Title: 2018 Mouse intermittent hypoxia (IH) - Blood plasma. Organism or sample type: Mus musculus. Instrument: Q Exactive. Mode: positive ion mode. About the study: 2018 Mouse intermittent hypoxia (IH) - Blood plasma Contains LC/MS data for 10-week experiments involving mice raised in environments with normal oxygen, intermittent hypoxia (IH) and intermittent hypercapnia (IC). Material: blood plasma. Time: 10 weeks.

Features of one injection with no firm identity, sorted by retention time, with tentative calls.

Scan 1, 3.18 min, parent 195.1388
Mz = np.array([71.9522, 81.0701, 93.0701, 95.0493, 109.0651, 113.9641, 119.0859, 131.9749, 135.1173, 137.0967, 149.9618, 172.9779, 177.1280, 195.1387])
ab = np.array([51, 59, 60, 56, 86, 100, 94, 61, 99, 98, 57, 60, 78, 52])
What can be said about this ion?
Composition C12H19O2+; not identified further.
Peaks:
  195.1387 = C12H19O2+ (precursor)
  177.1280 = C12H17O+ (H2O lost)
  137.0967 = C9H13O+ (C3H6O lost)
  135.1173 = C10H15+ (C2H4O2 lost)
  119.0859 = C9H11+ (C3H8O2 lost)
  109.0651 = C7H9O+ (C5H10O lost)
  95.0493 = C6H7O+
  93.0701 = C7H9+
  81.0701 = C6H9+

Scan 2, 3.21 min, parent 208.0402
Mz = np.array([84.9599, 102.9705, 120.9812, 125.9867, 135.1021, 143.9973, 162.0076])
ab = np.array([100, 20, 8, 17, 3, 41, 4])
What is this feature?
Probably not a sample metabolite as such: calcium adduct ion, CaC7H10N3O2+.

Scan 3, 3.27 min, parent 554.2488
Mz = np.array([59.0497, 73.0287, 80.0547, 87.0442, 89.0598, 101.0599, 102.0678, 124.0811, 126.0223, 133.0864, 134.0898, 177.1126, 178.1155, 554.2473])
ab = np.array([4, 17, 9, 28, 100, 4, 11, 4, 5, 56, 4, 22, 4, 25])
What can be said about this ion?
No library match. No formula scored well. Low-mass fragments fit 133.0864 C6H13O3+, 89.0598 C4H9O2+, 87.0442 C4H7O2+, 73.0287 C3H5O2+. Often a marker: 133.0864 (polyethylene glycol unit), 89.0598 (polyethylene glycol unit); isomers are possible.

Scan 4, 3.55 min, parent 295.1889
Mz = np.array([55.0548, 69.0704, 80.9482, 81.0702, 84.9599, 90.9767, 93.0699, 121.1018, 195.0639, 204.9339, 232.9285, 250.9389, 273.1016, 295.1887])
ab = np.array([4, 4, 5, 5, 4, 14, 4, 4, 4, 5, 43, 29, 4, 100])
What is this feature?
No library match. No formula scored well. Low-mass fragments fit 93.0699 C7H9+, 81.0702 C6H9+, 69.0704 C5H9+, 55.0548 C4H7+.

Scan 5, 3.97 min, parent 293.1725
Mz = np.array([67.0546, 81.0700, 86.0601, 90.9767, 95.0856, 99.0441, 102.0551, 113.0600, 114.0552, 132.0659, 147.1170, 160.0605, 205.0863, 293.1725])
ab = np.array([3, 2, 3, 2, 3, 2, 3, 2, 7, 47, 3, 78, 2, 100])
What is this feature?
Best ion formula, uncertain: C15H26NaO4+. This ion alone may not settle the call. Some main peaks are unassigned, so the spectrum may be mixed.

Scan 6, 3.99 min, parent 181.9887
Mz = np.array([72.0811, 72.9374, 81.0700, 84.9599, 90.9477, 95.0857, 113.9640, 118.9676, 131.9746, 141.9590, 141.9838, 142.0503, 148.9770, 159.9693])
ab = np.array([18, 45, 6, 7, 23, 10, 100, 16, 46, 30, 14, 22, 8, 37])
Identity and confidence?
Likely inorganic or metal-containing ion.

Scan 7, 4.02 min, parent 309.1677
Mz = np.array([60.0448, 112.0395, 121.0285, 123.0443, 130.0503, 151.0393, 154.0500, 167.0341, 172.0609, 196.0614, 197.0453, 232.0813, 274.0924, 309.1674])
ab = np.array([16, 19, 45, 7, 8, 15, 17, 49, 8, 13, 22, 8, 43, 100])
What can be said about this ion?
Best ion formula, uncertain: C15H26NaO5+. This ion alone may not settle the call.

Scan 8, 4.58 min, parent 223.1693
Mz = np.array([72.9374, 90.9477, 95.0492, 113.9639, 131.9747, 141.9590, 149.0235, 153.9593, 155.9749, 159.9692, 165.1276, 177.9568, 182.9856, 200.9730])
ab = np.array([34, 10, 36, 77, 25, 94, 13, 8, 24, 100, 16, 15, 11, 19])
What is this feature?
Best ion formula, uncertain: C14H23O2+. This scan alone may not settle the call. Some main peaks are unassigned, so the spectrum may be mixed.

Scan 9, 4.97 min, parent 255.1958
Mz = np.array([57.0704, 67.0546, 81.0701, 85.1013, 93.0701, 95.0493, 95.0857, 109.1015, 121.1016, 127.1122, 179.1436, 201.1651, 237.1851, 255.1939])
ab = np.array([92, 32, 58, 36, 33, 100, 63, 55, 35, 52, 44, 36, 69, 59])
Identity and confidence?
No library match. No formula scored well. Mass differences fit H2O to 237.1851, 3 H2O to 201.1651. Low-mass fragments fit 127.1122 C8H15O+, 121.1016 C9H13+, 109.1015 C8H13+, 95.0857 C7H11+, 95.0493 C6H7O+, 93.0701 C7H9+, 85.1013 C6H13+, 81.0701 C6H9+, 67.0546 C5H7+, 57.0704 C4H9+.

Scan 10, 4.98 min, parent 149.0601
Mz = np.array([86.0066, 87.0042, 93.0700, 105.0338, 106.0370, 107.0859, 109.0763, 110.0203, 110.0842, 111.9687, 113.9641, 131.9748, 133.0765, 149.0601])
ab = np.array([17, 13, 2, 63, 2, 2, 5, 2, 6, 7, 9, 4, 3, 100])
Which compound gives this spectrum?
Likely formula C9H8O2 ([M+H]+, ion C9H9O2+).
Peaks:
  149.0601 = C9H9O2+ (precursor)
  105.0338 = C7H5O+ (C2H4O lost)
Ranked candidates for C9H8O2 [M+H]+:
  Cinnamic acid, O=C(O)C=Cc1ccccc1 (0.26)
  Vinyl benzoate, C=COC(=O)c1ccccc1 (0.14)
  other (0.60)

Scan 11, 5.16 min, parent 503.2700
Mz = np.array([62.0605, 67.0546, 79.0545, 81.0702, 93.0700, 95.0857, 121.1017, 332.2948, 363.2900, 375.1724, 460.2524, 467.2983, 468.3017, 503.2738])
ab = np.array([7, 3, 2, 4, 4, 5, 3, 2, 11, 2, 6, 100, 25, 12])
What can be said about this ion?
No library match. No formula scored well. Low-mass fragments fit 95.0857 C7H11+, 62.0605 C2H8NO+.

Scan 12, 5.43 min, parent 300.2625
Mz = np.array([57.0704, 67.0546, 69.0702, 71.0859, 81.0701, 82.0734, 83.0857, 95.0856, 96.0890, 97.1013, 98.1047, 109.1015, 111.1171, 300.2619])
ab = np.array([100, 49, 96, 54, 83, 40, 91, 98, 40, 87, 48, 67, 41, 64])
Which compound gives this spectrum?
Best ion formula, uncertain: C18H35O3+. The selected precursor is its M+1 isotope peak.

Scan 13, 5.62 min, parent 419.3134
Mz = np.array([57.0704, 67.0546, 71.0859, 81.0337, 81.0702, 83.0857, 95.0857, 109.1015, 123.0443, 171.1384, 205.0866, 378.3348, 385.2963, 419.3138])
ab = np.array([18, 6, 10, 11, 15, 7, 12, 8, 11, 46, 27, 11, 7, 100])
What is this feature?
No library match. Tentative formulas, best first: C24H44NaO4+ (88% of fragment height). Low-mass fragments fit 171.1384 C10H19O2+, 123.0443 C7H7O2+, 109.1015 C8H13+, 95.0857 C7H11+, 83.0857 C6H11+, 81.0702 C6H9+, 81.0337 C5H5O+, 71.0859 C5H11+, 67.0546 C5H7+, 57.0704 C4H9+.

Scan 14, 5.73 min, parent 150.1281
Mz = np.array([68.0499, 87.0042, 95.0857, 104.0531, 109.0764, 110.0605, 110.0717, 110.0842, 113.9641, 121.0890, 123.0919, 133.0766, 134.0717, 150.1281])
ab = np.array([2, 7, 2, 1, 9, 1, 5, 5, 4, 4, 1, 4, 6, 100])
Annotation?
Best ion formula, uncertain: C10H16N+.

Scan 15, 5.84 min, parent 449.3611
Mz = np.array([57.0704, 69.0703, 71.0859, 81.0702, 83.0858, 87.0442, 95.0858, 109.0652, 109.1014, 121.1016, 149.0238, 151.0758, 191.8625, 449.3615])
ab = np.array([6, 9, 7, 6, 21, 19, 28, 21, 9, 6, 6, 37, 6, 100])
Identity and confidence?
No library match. Tentative formulas, best first: C26H50NaO4+ (85% of fragment height). Low-mass fragments fit 151.0758 C9H11O2+, 121.1016 C9H13+, 109.1014 C8H13+, 109.0652 C7H9O+, 95.0858 C7H11+, 87.0442 C4H7O2+, 83.0858 C6H11+, 81.0702 C6H9+, 71.0859 C5H11+, 69.0703 C5H9+, 57.0704 C4H9+.

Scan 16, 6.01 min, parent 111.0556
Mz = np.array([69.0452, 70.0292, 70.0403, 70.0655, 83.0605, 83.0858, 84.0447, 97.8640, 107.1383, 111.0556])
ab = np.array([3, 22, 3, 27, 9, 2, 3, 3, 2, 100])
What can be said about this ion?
Best ion formula, uncertain: C5H7N2O+. May be an in-source fragment.
Peaks:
  111.0556 = C5H7N2O+ (precursor)
  84.0447 = C4H6NO+ (HCN lost)
  83.0605 = C4H7N2+ (CO lost)
  70.0292 = C3H4NO+ (C2H3N lost)
  69.0452 = C3H5N2+ (C2H2O lost)

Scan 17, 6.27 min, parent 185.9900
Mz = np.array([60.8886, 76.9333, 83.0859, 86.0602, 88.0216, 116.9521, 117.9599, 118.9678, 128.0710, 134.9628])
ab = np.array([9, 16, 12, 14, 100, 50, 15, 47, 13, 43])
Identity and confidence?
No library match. No formula scored well.

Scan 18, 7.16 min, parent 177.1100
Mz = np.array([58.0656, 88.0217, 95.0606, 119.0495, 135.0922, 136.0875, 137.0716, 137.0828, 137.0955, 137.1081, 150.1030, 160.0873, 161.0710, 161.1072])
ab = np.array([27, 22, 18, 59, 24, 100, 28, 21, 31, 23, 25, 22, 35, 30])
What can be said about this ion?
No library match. No formula scored well. Low-mass fragments fit 95.0606 C5H7N2+, 58.0656 C3H8N+.

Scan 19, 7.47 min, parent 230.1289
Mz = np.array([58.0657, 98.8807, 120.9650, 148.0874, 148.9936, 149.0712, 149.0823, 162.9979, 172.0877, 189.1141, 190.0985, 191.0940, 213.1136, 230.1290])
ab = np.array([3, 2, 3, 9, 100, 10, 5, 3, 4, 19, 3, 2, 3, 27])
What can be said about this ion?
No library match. No formula scored well. Low-mass fragments fit 148.0874 C8H10N3+.

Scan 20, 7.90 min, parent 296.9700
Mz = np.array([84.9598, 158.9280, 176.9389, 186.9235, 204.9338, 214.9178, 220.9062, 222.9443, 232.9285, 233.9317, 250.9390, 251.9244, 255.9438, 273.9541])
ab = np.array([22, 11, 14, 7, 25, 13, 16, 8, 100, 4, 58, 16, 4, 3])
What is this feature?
Likely inorganic or metal-containing ion.

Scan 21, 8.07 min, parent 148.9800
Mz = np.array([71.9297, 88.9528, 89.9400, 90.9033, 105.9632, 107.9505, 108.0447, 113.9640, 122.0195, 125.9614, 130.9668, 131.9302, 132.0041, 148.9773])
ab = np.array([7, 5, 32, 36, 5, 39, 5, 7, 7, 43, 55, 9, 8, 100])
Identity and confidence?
Likely inorganic or metal-containing ion.

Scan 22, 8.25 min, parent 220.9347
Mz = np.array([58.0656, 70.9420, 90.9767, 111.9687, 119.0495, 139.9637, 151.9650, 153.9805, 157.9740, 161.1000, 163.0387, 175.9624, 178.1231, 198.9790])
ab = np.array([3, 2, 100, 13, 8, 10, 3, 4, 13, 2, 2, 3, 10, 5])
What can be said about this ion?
Likely inorganic or metal-containing ion.

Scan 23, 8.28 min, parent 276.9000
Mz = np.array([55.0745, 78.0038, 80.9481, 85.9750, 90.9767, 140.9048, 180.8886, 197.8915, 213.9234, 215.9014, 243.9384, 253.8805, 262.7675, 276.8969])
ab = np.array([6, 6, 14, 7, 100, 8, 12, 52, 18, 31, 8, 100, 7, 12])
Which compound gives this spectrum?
Likely inorganic or metal-containing ion.

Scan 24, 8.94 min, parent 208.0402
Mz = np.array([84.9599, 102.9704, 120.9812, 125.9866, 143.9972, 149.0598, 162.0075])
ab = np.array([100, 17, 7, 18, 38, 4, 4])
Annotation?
Probably not a sample metabolite as such: calcium adduct ion, CaC7H10N3O2+.

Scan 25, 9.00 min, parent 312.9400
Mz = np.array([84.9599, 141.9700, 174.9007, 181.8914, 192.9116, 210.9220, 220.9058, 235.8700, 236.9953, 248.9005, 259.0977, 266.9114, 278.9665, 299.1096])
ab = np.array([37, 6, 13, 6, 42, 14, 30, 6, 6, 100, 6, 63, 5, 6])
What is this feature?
Likely inorganic or metal-containing ion.
